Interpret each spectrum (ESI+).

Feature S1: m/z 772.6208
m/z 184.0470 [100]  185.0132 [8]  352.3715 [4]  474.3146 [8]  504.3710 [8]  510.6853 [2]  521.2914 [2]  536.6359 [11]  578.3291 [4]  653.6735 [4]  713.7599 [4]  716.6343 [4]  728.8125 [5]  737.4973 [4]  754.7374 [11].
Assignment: Tentative composition C44H87NO7P+. Observed at 65.5 min.

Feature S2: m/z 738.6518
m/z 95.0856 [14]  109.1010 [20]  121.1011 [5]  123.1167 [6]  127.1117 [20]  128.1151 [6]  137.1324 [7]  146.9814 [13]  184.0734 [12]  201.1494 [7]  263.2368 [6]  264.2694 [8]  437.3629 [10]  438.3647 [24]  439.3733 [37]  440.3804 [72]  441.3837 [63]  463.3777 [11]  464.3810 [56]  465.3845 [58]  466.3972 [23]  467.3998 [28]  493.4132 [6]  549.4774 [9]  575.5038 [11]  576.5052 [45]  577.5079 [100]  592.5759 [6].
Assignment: Small ions: 137.1324 C10H17+, 127.1117 C8H15O+, 123.1167 C9H15+, 121.1011 C9H13+, 109.1010 C8H13+, 95.0856 C7H11+. No formula scored well. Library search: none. Observed at 65.7 min.

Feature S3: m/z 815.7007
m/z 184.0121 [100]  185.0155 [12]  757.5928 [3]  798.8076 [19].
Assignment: Tentative composition C47H96N2O6P+. A better scan would help confirm this. Observed at 65.8 min.

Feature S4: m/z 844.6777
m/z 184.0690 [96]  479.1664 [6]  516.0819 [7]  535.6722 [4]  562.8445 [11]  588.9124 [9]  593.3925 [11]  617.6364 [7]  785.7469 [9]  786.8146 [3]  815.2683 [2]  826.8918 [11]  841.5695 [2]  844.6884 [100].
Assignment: Tentative composition C48H95NO8P+. Observed at 65.8 min.

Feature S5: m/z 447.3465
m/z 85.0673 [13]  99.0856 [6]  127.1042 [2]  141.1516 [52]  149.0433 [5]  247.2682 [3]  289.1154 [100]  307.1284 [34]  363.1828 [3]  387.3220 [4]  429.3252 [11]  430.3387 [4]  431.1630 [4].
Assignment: Tentative composition C28H47O4+. A better scan would help confirm this. Much of the strong signal is not assigned to this ion. Observed at 65.8 min.

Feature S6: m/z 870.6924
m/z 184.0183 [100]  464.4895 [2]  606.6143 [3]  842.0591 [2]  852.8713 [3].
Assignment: Tentative composition C50H97NO8P+. A better scan would help confirm this. Much of the strong signal is not assigned to this ion. Observed at 65.8 min.

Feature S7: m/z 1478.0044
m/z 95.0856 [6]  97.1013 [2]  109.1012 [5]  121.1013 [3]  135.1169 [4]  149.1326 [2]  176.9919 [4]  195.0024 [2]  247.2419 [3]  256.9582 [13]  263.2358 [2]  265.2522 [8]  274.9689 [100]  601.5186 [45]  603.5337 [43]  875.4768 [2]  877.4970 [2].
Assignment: A weak lead: CL 72:5, C81H148O17P2, [M+Na]+. Observed at 65.9 min.
Assigned peaks: 95.0856 = C7H11+; 109.1012 = C8H13+; 135.1169 = C10H15+; 256.9582 = C3H8NaO8P2+; 265.2522 = C18H33O+; 274.9689 = C3H10NaO9P2+

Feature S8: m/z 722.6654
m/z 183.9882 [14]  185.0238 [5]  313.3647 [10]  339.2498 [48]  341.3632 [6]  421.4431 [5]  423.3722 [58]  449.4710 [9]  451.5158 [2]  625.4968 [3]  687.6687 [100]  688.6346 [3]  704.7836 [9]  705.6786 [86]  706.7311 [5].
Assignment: The ion is C45H88NO5+. A better scan would help confirm this. Much of the strong signal is not assigned to this ion. Observed at 66.0 min.

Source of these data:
Source: Homo sapiens
MS platform: LTQ Orbitrap Velos
Method: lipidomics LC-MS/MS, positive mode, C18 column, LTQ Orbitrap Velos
Material: cultured lung cells, lipid extract
Extract: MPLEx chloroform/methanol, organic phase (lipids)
Strain: Calu-3
Time: 24 h
Treatment: pandemic H1N1 influenza virus (Cal04)
Study: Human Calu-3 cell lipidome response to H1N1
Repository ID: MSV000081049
